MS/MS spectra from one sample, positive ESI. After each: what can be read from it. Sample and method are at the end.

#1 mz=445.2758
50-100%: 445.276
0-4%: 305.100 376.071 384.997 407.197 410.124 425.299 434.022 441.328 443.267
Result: Tentative composition C21H42NaO8+. This ion alone may not settle the call. Eluted at 4.4 min.

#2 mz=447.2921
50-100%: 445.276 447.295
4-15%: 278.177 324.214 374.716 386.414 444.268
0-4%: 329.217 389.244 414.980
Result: Tentative composition C21H44NaO8+. This ion alone may not settle the call. Eluted at 4.3 min.

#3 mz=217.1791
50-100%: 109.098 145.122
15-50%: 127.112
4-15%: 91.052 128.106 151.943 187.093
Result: C12H25O3+; most likely C12H24O3 as [M+H]+. No structure assigned. Much of the strong signal is not assigned to this ion. Eluted at 4.3 min.

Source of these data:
Species: Citrus sinensis
Acquired on: maXis 4G
Study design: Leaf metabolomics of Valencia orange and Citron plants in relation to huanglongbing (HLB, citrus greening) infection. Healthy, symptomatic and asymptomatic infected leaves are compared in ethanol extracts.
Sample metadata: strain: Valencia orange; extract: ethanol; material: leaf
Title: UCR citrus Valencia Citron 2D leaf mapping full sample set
